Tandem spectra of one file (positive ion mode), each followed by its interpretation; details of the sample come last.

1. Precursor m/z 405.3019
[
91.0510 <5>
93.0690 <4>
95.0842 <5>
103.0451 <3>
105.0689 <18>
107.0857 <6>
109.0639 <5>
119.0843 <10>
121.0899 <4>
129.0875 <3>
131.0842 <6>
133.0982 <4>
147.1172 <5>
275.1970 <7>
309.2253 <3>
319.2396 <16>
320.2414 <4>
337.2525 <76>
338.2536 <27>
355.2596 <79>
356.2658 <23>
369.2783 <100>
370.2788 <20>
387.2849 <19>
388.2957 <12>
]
Ion formula probably C25H41O4+. It comes off at 23.1 min.

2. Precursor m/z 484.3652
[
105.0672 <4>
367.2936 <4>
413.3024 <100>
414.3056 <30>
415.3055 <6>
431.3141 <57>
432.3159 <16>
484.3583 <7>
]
Ion formula probably C27H50NO6+. This spectrum alone may not be enough to confirm it. It comes off at 17.9 min.

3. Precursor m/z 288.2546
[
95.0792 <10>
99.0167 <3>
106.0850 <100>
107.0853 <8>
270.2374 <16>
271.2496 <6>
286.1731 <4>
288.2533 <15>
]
Ion formula C16H34NO3+; adduct and structure open. A better scan would help confirm this. It comes off at 19.7 min.

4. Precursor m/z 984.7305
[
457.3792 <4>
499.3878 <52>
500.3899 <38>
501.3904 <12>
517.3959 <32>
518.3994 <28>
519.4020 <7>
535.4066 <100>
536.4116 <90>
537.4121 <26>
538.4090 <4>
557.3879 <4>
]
Ion formula probably C58H99N2O10+. The selected precursor is its M+1 isotope peak. It comes off at 17.5 min.

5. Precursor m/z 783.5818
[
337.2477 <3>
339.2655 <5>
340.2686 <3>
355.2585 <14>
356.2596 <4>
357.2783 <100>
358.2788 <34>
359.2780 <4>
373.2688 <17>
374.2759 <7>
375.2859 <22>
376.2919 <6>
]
Ion formula C48H79O8+; adduct and structure open. A better scan would help confirm this. It comes off at 20.6 min.
Peaks: 359.2780: C20H39O5+; 357.2783: C24H37O2+

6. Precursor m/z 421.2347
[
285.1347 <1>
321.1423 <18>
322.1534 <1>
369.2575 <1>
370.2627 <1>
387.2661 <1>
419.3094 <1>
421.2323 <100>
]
Tentatively Tri(butoxyethyl)phosphate, CCCCOCCOP(=O)(OCCOCCCC)OCCOCCCC (C18H39O7P, [M+Na]+). It comes off at 24.2 min.
Structure candidates for C18H39O7P [M+Na]+, most likely first: Tri(butoxyethyl)phosphate, CCCCOCCOP(=O)(OCCOCCCC)OCCOCCCC: 69%; none of these: 31%
Peaks: 421.2323: C18H39NaO7P+ (precursor); 321.1423: C12H27NaO6P+

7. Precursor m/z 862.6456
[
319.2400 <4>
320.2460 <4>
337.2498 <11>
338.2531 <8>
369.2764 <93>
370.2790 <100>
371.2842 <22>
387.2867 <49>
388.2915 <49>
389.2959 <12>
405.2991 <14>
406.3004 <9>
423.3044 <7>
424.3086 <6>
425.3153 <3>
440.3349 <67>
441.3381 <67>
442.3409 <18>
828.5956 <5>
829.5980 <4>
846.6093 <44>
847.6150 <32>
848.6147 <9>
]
Ion formula probably C50H88NO10+. Another ion of the same compound would help confirm this. It comes off at 20.4 min.

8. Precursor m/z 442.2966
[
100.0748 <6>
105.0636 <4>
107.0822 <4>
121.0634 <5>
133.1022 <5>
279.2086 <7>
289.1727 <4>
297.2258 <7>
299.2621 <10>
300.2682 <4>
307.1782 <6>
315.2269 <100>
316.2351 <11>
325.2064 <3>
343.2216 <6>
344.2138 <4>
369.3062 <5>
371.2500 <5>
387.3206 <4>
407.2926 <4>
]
Ion formula probably C27H40NO4+. Some main peaks are unassigned, so the spectrum may be mixed. It comes off at 19.8 min.

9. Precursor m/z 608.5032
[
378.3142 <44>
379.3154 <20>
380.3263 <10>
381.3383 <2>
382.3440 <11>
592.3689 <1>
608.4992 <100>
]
Tentative formulas, best first: C35H66N3O5+, score 0.08. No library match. It comes off at 22.5 min.

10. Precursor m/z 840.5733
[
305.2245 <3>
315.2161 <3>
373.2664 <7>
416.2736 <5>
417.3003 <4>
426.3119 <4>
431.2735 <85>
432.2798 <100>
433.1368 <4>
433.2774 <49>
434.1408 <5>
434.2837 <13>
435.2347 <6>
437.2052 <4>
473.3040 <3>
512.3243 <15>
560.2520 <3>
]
Ion formula C48H80NaO10+; adduct and structure open. The selected precursor is its M+1 isotope peak. It comes off at 16.7 min.

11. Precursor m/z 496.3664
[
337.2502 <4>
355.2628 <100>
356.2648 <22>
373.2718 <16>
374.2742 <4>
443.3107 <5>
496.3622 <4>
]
Ion formula C28H50NO6+; adduct and structure open. Some main peaks are unassigned, so the spectrum may be mixed. It comes off at 22.8 min.

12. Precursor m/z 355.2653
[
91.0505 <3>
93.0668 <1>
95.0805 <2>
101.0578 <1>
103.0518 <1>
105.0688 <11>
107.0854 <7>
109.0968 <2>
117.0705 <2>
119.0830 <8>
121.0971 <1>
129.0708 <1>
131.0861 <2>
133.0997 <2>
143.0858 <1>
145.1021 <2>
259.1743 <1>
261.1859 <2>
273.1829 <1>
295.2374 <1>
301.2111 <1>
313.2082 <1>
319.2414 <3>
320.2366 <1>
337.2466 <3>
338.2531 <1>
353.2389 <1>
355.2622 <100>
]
Ion formula probably C24H35O2+. This spectrum alone may not be enough to confirm it. It comes off at 16.5 min.

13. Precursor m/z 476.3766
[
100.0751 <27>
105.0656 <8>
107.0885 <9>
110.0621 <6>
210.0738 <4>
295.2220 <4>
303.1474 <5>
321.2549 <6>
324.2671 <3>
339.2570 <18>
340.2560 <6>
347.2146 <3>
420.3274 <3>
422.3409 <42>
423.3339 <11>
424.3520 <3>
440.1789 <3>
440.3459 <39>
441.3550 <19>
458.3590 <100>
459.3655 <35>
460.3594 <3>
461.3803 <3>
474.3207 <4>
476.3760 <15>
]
Ion formula C29H50NO4+; adduct and structure open. It comes off at 21.4 min.

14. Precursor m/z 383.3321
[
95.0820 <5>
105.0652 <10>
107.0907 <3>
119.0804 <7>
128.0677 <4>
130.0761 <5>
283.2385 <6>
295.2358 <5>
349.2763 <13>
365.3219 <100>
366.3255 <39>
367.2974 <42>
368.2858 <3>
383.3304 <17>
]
Ion formula probably C27H43O+. It comes off at 21.2 min.

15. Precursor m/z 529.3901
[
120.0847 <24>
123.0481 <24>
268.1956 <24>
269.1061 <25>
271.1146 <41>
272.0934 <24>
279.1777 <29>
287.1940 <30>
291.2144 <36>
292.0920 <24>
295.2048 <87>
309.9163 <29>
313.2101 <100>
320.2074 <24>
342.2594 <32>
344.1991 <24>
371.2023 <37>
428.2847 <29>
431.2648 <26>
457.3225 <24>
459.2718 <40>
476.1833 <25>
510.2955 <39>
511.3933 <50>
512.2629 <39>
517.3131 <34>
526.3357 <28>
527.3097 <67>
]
Ion formula probably C33H53O5+. Some main peaks are unassigned, so the spectrum may be mixed. It comes off at 22.9 min.

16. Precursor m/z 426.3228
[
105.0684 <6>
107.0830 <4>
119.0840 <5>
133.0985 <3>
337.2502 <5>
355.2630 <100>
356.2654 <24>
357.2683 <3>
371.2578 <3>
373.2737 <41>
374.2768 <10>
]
Ion formula probably C24H44NO5+. This spectrum alone may not be enough to confirm it. It comes off at 16.5 min.
Peaks: 373.2737: C24H37O3+; 355.2630: C24H35O2+

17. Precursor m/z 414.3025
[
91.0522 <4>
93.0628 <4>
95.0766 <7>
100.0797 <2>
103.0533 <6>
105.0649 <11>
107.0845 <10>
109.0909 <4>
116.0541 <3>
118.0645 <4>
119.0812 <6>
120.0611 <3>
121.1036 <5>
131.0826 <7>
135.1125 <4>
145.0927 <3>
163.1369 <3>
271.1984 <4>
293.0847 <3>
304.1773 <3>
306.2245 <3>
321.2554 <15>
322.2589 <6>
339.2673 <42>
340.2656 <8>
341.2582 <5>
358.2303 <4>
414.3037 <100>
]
Ion formula C26H40NO3+; adduct and structure open. May be an in-source fragment. It comes off at 16.8 min.

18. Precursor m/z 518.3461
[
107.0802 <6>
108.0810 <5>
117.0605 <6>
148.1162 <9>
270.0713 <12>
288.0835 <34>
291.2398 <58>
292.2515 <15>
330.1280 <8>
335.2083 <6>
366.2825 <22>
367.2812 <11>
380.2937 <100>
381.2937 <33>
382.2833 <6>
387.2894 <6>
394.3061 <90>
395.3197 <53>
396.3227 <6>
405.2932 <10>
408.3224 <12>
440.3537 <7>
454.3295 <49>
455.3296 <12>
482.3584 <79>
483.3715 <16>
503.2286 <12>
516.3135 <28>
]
Neutral losses: CH2O2 + H2O to 454.3295. Fragments with one fitting formula: 108.0810 C7H10N+. No confident formula. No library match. It comes off at 23.1 min.

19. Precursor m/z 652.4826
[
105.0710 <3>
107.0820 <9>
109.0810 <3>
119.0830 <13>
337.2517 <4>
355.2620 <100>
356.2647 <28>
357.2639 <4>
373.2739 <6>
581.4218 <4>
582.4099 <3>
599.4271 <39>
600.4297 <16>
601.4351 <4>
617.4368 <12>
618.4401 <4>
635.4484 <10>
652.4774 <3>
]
C37H66NO8+; most likely C37H62O8 as [M+NH4]+. No structure assigned. It comes off at 22.6 min.
Structure candidates for C37H62O8 [M+NH4]+, most likely first: CCC(C)(C)C(=O)OC1CCC2(C)C(C1)CC(O)C1C2CC(O)C2(C)C(C(C)CCC(=O)OCCC(=O)OC(C)(C)C)CCC12: 12%; CC(CCC(=O)O)C1CCC2C3C(O)CC4CC(OC(=O)CCCCCCCCCCCC(=O)O)CCC4(C)C3CC(O)C12C (in silico): 5%; none of these: 83%
Peaks: 652.4774: C37H66NO8+ (precursor); 373.2739: C24H37O3+; 355.2620: C24H35O2+

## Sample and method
Species: Streptomyces
Acquired on: GCT
Sample metadata: setting: marine sponge-associated; material: bacterial culture isolated from marine sponge
Data set: Streptomyces from around Sabang island
